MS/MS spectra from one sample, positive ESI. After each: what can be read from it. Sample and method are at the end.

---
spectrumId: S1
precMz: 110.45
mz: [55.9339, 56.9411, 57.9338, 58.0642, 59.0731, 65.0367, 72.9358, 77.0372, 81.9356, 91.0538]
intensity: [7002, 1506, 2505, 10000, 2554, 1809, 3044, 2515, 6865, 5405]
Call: Not annotated. RT 1131 s.

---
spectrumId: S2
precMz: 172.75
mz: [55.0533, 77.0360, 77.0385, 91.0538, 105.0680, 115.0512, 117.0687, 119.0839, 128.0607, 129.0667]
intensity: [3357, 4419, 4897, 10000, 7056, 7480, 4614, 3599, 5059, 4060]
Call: No annotation. RT 1131 s.

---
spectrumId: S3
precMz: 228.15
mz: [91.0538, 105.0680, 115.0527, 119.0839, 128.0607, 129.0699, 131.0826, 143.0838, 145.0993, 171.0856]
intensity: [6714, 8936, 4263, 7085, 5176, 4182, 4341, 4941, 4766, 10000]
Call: Small ions: 129.0699 C10H9+. RT 1131 s.

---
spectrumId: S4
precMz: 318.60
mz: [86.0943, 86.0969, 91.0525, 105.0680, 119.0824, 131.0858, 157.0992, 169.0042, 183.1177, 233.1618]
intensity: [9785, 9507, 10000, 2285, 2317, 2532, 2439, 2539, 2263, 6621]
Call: Small ions: 86.0969 C5H12N+. RT 1131 s.

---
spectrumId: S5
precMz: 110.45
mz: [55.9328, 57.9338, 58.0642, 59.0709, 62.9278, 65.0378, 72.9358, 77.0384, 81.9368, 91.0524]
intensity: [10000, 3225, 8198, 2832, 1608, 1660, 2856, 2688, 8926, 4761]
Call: No confident match or formula. RT 1131 s.

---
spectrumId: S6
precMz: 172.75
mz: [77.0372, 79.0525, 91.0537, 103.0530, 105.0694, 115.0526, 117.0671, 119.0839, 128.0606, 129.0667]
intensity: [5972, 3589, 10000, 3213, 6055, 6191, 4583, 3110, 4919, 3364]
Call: Not annotated. RT 1131 s.

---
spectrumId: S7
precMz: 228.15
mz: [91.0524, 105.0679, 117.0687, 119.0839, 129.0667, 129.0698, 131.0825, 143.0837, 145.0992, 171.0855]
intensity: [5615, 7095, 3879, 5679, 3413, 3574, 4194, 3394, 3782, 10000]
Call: Small ions: 129.0698 C10H9+. RT 1131 s.

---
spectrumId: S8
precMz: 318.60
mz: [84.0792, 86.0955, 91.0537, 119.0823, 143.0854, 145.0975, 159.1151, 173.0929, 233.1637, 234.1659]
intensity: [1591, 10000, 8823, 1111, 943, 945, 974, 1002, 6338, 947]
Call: Not annotated. RT 1132 s.

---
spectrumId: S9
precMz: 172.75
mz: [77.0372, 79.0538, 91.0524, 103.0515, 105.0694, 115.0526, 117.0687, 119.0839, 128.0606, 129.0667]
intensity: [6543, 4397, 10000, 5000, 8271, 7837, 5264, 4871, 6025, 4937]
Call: No annotation. RT 1132 s.

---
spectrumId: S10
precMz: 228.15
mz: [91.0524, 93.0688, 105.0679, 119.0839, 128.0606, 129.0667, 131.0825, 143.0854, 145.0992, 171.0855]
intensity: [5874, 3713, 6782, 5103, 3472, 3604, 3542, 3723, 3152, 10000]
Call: Unknown. RT 1132 s.

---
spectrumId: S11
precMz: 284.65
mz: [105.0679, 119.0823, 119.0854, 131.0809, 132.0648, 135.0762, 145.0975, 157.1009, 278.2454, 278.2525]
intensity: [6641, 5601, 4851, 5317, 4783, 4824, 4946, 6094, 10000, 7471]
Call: Not annotated. RT 1132 s.

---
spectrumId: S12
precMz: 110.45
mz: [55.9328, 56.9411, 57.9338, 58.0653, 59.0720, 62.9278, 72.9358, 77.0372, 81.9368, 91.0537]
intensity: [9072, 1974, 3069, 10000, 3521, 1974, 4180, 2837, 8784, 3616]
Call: No annotation. RT 1133 s.

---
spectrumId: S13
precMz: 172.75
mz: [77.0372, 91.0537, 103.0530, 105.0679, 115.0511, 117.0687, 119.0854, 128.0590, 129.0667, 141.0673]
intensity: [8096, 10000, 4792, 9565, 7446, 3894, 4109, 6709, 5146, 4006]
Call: No annotation. RT 1133 s.

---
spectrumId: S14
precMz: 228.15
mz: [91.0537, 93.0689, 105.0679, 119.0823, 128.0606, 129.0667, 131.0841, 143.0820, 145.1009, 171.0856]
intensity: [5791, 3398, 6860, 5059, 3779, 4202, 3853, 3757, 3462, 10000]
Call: Not annotated. RT 1133 s.

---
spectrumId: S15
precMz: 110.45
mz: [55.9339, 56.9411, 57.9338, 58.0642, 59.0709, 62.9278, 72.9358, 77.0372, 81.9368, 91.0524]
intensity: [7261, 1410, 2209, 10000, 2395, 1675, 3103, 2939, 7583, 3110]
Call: Not annotated. RT 1133 s.

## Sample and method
Source given for the study: Water
Method: in-house method, reversed-phase LC-HRMS
Material: river water passive sampler extract
